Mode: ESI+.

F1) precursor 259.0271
131.0031 = 108
149.0142 = 174
166.9767 = 90
184.9903 = 231
186.9841 = 207
203.0042 = 66
204.9871 = 73
223.0054 = 141
223.0503 = 999 "C13H7N2O2+ loss of HCl"
229.0483 = 75
Interpretation: Ion formula probably C13H8ClN2O2+. Retention 3.6 min.

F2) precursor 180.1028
84.9592 = 34
95.0504 = 47 "C6H7O+ loss of C4H7NO"
111.0213 = 63
112.0751 = 181 "C6H10NO+ loss of C4H4O"
132.0296 = 41
133.0652 = 35 "C9H9O+ loss of CH5NO"
149.0101 = 52
162.0916 = 397 "C10H12NO+ loss of H2O"
163.0978 = 90
180.1023 = 999 "precursor"
Interpretation: Likely formula C10H13NO2 ([M+H]+, ion C10H14NO2+). Retention 3.7 min.

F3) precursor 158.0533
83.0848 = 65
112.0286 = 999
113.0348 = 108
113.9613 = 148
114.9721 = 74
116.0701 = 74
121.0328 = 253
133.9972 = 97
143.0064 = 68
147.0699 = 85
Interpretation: No annotation. Retention 3.9 min.

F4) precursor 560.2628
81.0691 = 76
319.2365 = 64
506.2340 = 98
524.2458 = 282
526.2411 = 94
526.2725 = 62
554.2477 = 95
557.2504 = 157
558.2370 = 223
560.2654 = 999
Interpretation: Neutral losses: H2S to 526.2725, 3 H2O to 506.2340. Retention 5.6 min.

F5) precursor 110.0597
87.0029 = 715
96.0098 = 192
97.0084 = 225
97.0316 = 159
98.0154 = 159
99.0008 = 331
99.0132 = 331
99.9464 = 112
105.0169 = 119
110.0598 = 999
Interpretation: Ion formula probably C6H8NO+. Some main peaks are unassigned, so the spectrum may be mixed. Retention 6.2 min.

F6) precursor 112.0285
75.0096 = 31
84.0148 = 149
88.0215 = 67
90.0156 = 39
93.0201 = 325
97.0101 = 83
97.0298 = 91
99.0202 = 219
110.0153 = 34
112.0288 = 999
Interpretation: Unassigned. Retention 7.6 min.

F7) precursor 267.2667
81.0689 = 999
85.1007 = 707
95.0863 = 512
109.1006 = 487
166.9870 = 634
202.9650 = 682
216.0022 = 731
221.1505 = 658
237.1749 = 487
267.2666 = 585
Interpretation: Ion formula probably C18H35O+. This scan alone may not settle the call. Some main peaks are unassigned, so the spectrum may be mixed. Retention 11.5 min.

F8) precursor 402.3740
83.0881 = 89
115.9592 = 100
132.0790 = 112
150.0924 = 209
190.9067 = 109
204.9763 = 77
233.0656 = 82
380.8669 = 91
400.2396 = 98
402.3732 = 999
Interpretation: Ion formula probably C27H48NO+. Retention 12.7 min.

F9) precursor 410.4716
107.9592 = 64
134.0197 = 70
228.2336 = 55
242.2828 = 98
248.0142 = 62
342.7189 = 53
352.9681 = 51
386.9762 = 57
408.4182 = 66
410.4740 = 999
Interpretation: Ion formula probably C28H60N+. Retention 12.9 min.

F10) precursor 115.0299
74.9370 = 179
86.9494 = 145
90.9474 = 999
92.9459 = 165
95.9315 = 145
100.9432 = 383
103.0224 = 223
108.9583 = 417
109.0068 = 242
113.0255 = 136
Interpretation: Reads as inorganic or metal-containing ion. Retention 13.4 min.

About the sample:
Species: Mus musculus
Instrument: maXis
Data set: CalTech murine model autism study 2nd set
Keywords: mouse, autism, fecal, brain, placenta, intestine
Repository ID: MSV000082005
